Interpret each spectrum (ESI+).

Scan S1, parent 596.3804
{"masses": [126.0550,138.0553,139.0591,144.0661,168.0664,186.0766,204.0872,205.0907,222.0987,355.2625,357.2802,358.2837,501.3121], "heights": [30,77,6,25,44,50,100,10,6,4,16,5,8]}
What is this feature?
Tentatively CC(=O)NC1C(OC2CC3C4CCC(C(C)CCC(=O)O)C4(C)CCC3C3(C)CCC(O)CC23)OC(CO)C(O)C1O or a related isomer (C32H53NO9, [M+H]+). Likely class: Steroids and steroid derivatives. Estimated probability 0.52. Retention time: 279 s.
Structure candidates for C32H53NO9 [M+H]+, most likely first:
- CC(=O)NC1C(OC2CC3C4CCC(C(C)CCC(=O)O)C4(C)CCC3C3(C)CCC(O)CC23)OC(CO)C(O)C1O 0.11
- CC(=O)NC1C(OC2CCC3(C)C(C2)CC(O)C2C3CCC3(C)C(C(C)CCC(=O)O)CCC23)OC(CO)C(O)C1O 0.08
- CC(=O)NC1C(OC2CC3CC(O)CCC3(C)C3CCC4(C)C(C(C)CCC(=O)O)CCC4C23)OC(CO)C(O)C1O 0.05
- CC(=O)NC1C(OC2CCC3(C)C(CCC4C3CC(O)C3(C)C(C(C)CCC(=O)O)CCC43)C2)OC(CO)C(O)C1O 0.05
- CC(=O)NC1C(OC2CCC3(C)C(C2)C(O)CC2C4CCC(C(C)CCC(=O)O)C4(C)CCC23)OC(CO)C(O)C1O 0.04
- other 0.67
Annotated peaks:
- 126.0550 C6H8NO2+
- 138.0553 C7H8NO2+
- 144.0661 C6H10NO3+
- 168.0664 C8H10NO3+
- 186.0766 C8H12NO4+
- 204.0872 C8H14NO5+
- 222.0987 C8H16NO6+
- 355.2625 C24H35O2+
- 357.2802 C24H37O2+

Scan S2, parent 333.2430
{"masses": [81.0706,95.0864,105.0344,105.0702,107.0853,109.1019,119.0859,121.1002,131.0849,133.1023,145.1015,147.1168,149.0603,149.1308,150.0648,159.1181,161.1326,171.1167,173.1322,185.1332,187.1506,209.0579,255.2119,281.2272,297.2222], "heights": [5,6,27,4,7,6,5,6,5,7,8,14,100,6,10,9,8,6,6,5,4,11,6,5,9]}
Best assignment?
Best ion formula, uncertain: C21H33O3+. Estimated probability 0.71. Retention time: 275 s.
Structure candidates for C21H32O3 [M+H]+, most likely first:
- 17alpha-hydroxypregnenolone, CC(=O)C1(O)CCC2C3CC=C4CC(O)CCC4(C)C3CCC21C 0.06
- Alfaxalone, CC(=O)C1CCC2C3CCC4CC(O)CCC4(C)C3C(=O)CC12C 0.04
- other 0.90
Annotated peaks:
- 81.0706 C6H9+
- 95.0864 C7H11+
- 105.0344 C7H5O+
- 105.0702 C8H9+
- 107.0853 C8H11+
- 109.1019 C8H13+
- 119.0859 C9H11+
- 131.0849 C10H11+
- 133.1023 C10H13+
- 145.1015 C11H13+
- 147.1168 C11H15+
- 149.0603 C9H9O2+
- 159.1181 C12H15+
- 161.1326 C12H17+
- 171.1167 C13H15+
- 173.1322 C13H17+
- 185.1332 C14H17+
- 255.2119 C19H27+ (loss of C2H6O3)
- 297.2222 C21H29O+ (loss of 2 H2O)

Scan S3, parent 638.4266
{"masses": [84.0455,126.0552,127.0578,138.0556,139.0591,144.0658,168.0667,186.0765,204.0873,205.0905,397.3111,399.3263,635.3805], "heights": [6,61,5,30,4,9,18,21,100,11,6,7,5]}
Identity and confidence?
Likely formula C35H59NO9 ([M+H]+, ion C35H60NO9+). Estimated probability 0.84. Retention time: 325 s.
Structure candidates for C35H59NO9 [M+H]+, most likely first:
- CC(=O)NC1C(OC2CC3CC(O)CCC3(C)C3CCC4(C)C(C(C)CCCC(C)C(=O)O)CCC4C23)OC(CO)C(O)C1O (in silico) 0.09
- CC(=O)NC1C(OC2CCC3(C)C(C2)CC(O)C2C3CCC3(C)C(C(C)CCCC(C)C(=O)O)CCC23)OC(CO)C(O)C1O (in silico) 0.03
- other 0.88
Annotated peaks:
- 84.0455 C4H6NO+
- 126.0552 C6H8NO2+
- 138.0556 C7H8NO2+
- 144.0658 C6H10NO3+
- 168.0667 C8H10NO3+
- 186.0765 C8H12NO4+
- 204.0873 C8H14NO5+
- 397.3111 C27H41O2+
- 399.3263 C27H43O2+

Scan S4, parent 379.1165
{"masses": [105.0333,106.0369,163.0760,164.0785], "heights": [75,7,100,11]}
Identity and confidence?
Likely formula C20H20O6 ([M+Na]+, ion C20H20NaO6+). Likely class: Benzene and substituted derivatives. Estimated probability 0.81. Retention time: 400 s.
Structure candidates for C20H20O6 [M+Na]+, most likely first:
- CC(COC(=O)C(C)OC(=O)c1ccccc1)OC(=O)c1ccccc1 (in silico) 0.06
- CC(COC(=O)c1ccccc1)OC(=O)C(C)OC(=O)c1ccccc1 (in silico) 0.04
- other 0.90
Annotated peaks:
- 105.0333 C7H5O+
- 163.0760 C10H11O2+

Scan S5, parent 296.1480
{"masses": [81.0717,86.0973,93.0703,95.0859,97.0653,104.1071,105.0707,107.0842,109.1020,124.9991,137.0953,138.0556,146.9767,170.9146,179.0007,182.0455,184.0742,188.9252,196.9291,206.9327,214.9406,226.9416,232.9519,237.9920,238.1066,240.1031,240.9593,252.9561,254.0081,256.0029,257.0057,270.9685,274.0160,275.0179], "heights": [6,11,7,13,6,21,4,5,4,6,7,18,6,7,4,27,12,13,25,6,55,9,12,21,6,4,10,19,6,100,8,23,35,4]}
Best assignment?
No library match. Formula: undetermined. Fragments with one fitting formula: 104.1071 C5H14NO+, 95.0859 C7H11+, 93.0703 C7H9+, 86.0973 C5H12N+. Retention time: 392 s.

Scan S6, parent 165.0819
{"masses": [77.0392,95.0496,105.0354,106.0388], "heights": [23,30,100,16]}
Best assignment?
Best ion formula, uncertain: C10H11O2+. What was isolated is the M+2 isotope of that ion. Retention time: 408 s.

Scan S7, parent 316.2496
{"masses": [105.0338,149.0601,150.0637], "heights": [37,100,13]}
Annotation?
Best ion formula, uncertain: C17H34NO4+. Estimated probability 0.69. Retention time: 302 s.
Annotated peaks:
- 105.0338 C7H5O+
- 149.0601 C9H9O2+

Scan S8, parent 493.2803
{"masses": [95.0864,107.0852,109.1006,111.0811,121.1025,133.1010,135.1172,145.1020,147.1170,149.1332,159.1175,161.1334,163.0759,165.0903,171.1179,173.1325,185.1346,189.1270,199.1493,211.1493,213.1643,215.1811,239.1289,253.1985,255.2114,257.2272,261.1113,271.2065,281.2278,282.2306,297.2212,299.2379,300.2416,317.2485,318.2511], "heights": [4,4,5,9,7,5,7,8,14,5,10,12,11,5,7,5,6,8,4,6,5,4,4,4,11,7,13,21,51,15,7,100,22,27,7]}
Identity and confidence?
Best ion formula, uncertain: C27H41O8+. Likely class: Steroids and steroid derivatives. Estimated probability 0.73. Retention time: 276 s.
Structure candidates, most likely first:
- CC(=O)C1CCC2C3CC=C4CC(OC5OC(C(=O)O)C(O)C(O)C5O)CCC4(C)C3CCC12C as [M+H]+ (in silico) 0.09
- 17alpha-hydroxypregnanolone glucuronide, CC(=O)C1(O)CCC2C3CCC4CC(OC5OC(C(=O)O)C(O)C(O)C5O)CCC4(C)C3CCC21C as [M+H-H2O]+ 0.03
- other 0.88
Annotated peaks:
- 95.0864 C7H11+
- 107.0852 C8H11+
- 109.1006 C8H13+
- 111.0811 C7H11O+
- 121.1025 C9H13+
- 133.1010 C10H13+
- 135.1172 C10H15+
- 145.1020 C11H13+
- 147.1170 C11H15+
- 149.1332 C11H17+
- 159.1175 C12H15+
- 161.1334 C12H17+
- 163.0759 C10H11O2+
- 171.1179 C13H15+
- 173.1325 C13H17+
- 189.1270 C13H17O+
- 199.1493 C15H19+
- 211.1493 C16H19+
- 213.1643 C16H21+
- 215.1811 C16H23+
- 239.1289 C13H19O4+
- 255.2114 C19H27+
- 257.2272 C19H29+
- 261.1113 C15H17O4+
- 271.2065 C19H27O+
- 281.2278 C21H29+
- 297.2212 C21H29O+
- 299.2379 C21H31O+
- 317.2485 C21H33O2+

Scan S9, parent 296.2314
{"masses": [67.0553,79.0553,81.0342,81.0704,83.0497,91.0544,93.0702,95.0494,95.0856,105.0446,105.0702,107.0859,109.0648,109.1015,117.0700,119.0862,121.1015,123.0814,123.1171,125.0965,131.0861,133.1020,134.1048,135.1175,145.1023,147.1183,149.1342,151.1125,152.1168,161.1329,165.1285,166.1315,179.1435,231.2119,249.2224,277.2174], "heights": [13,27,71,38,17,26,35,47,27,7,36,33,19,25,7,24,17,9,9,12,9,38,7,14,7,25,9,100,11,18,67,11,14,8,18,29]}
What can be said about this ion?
Tentatively the lipid FA 18:3;O (C18H30O3, [M+H]+). What was isolated is the M+1 isotope of that ion. Estimated probability 0.62. Retention time: 409 s.

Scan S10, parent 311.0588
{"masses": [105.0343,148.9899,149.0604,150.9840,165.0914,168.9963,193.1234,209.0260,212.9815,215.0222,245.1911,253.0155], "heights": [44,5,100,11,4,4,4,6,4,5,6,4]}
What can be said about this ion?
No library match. Formula candidates: C14H15O6S+ (68% of fragment height). Retention time: 398 s.

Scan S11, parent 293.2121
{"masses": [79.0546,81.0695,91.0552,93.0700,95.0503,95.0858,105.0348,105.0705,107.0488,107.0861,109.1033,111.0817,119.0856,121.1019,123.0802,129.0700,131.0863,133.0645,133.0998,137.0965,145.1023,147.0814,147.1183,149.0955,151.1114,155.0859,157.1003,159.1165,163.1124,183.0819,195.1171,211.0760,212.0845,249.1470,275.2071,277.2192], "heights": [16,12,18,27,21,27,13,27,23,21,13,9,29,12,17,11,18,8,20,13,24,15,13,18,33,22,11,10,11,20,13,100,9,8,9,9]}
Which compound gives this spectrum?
Best ion formula, uncertain: C18H29O3+. Estimated probability 0.76. Retention time: 307 s.
Annotated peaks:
- 79.0546 C6H7+
- 81.0695 C6H9+
- 91.0552 C7H7+
- 93.0700 C7H9+
- 95.0503 C6H7O+
- 95.0858 C7H11+
- 105.0348 C7H5O+
- 105.0705 C8H9+
- 107.0488 C7H7O+
- 107.0861 C8H11+
- 111.0817 C7H11O+
- 119.0856 C9H11+
- 121.1019 C9H13+
- 123.0802 C8H11O+
- 129.0700 C10H9+
- 131.0863 C10H11+
- 133.0645 C9H9O+
- 137.0965 C9H13O+
- 145.1023 C11H13+
- 147.0814 C10H11O+
- 147.1183 C11H15+
- 149.0955 C10H13O+
- 151.1114 C10H15O+
- 155.0859 C12H11+
- 159.1165 C12H15+
- 163.1124 C11H15O+
- 195.1171 C15H15+ (loss of C3H14O3)

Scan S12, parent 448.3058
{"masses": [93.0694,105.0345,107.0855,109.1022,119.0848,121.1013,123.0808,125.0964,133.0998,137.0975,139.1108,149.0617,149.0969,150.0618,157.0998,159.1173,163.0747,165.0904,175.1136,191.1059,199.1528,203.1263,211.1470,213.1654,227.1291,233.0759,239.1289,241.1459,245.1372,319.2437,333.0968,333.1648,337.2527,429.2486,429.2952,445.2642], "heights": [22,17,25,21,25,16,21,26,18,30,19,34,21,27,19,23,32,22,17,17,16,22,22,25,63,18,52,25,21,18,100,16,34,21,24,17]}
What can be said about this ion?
Best ion formula, uncertain: C26H42NO5+. Estimated probability 0.63. Retention time: 303 s.
Annotated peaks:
- 93.0694 C7H9+
- 105.0345 C7H5O+
- 107.0855 C8H11+
- 109.1022 C8H13+
- 119.0848 C9H11+
- 121.1013 C9H13+
- 123.0808 C8H11O+
- 125.0964 C8H13O+
- 149.0969 C10H13O+
- 159.1173 C12H15+
- 165.0904 C10H13O2+
- 191.1059 C12H15O2+
- 213.1654 C16H21+
- 227.1291 C12H19O4+
- 239.1289 C13H19O4+
- 241.1459 C16H19NO+•
- 319.2437 C24H31+
- 337.2527 C24H33O+

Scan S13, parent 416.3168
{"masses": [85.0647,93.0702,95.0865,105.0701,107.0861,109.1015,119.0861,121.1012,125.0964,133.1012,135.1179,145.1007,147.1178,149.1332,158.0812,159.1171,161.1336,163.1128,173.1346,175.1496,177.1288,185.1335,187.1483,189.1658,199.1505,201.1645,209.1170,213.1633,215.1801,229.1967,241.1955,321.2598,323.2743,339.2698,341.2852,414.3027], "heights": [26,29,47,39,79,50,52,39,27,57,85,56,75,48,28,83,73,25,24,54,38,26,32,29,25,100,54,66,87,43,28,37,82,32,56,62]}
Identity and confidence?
[M+H-H2O]+ of C26H43NO4; probably Glycolithocholic acid, CC(CCC(=O)NCC(=O)O)C1CCC2C3CCC4CC(O)CCC4(C)C3CCC12C or a near isomer. Likely class: Steroids and steroid derivatives. Estimated probability 0.86. Retention time: 318 s.
Structure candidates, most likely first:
- Glycolithocholic acid, CC(CCC(=O)NCC(=O)O)C1CCC2C3CCC4CC(O)CCC4(C)C3CCC12C as [M+H-H2O]+ 0.30
- CC(CCC(=O)NCC(=O)O)C1CCC2C3CCC4CC=CCC4(C)C3CCC12C as [M+H]+ (in silico) 0.03
- other 0.67
Annotated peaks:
- 85.0647 C5H9O+
- 93.0702 C7H9+
- 95.0865 C7H11+
- 105.0701 C8H9+
- 107.0861 C8H11+
- 109.1015 C8H13+
- 119.0861 C9H11+
- 121.1012 C9H13+
- 125.0964 C8H13O+
- 133.1012 C10H13+
- 135.1179 C10H15+
- 145.1007 C11H13+
- 147.1178 C11H15+
- 149.1332 C11H17+
- 158.0812 C7H12NO3+
- 159.1171 C12H15+
- 161.1336 C12H17+
- 163.1128 C11H15O+
- 175.1496 C13H19+
- 177.1288 C12H17O+
- 185.1335 C14H17+
- 187.1483 C14H19+
- 201.1645 C15H21+
- 209.1170 C12H17O3+
- 213.1633 C16H21+
- 215.1801 C16H23+
- 229.1967 C17H25+
- 241.1955 C18H25+
- 321.2598 C24H33+ (loss of C2H9NO3)
- 323.2743 C24H35+ (loss of C2H7NO3)
- 339.2698 C24H35O+ (loss of C2H7NO2)
- 341.2852 C24H37O+ (loss of C2H5NO2)

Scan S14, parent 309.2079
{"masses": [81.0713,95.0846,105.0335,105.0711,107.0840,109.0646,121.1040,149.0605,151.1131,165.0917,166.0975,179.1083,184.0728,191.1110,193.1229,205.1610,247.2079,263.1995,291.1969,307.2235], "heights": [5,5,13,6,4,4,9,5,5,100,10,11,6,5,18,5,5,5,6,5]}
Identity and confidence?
Best ion formula, uncertain: C18H29O4+. A better scan would help confirm this. Estimated probability 0.73. Retention time: 390 s.
Annotated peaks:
- 105.0335 C7H5O+
- 105.0711 C8H9+
- 109.0646 C7H9O+
- 149.0605 C9H9O2+
- 151.1131 C10H15O+
- 165.0917 C10H13O2+
- 179.1083 C11H15O2+
- 193.1229 C12H17O2+
- 247.2079 C17H27O+ (loss of CH2O3)
- 291.1969 C18H27O3+ (loss of H2O)

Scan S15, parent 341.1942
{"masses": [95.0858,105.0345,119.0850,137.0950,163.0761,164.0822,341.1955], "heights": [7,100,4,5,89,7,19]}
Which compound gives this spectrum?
Best ion formula, uncertain: C16H30NaO6+. The call may need more than this one scan. Estimated probability 0.61. Retention time: 356 s.
Annotated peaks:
- 95.0858 C7H11+
- 105.0345 C7H5O+
- 119.0850 C9H11+
- 137.0950 C7H14NaO+
- 163.0761 C10H11O2+
- 341.1955 precursor

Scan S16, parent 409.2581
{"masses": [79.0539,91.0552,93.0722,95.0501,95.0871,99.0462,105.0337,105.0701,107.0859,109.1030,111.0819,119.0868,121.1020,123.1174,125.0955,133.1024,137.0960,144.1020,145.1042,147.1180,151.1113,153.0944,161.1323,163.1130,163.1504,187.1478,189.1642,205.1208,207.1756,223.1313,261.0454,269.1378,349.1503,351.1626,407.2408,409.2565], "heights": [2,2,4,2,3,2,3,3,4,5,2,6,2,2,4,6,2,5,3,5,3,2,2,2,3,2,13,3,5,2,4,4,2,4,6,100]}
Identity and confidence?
Best ion formula, uncertain: C23H37O6+. A better scan would help confirm this. Estimated probability 0.73. Retention time: 332 s.
Annotated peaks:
- 79.0539 C6H7+
- 91.0552 C7H7+
- 95.0501 C6H7O+
- 105.0337 C7H5O+
- 105.0701 C8H9+
- 107.0859 C8H11+
- 119.0868 C9H11+
- 121.1020 C9H13+
- 123.1174 C9H15+
- 125.0955 C8H13O+
- 133.1024 C10H13+
- 137.0960 C9H13O+
- 147.1180 C11H15+
- 151.1113 C10H15O+
- 161.1323 C12H17+
- 163.1130 C11H15O+
- 187.1478 C14H19+
- 189.1642 C14H21+
- 207.1756 C14H23O+
- 269.1378 C14H21O5+
- 409.2565 precursor

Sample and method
Sample origin: Homo sapiens
Instrument: maXis
Study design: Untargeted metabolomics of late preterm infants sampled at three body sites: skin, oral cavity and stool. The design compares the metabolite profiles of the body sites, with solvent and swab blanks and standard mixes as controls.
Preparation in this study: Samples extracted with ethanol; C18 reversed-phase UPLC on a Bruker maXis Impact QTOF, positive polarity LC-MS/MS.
Method: C18 RP-UPLC maXis Impact positive mode
Material: feces
Clinical group: healthy late preterm infant
Keywords: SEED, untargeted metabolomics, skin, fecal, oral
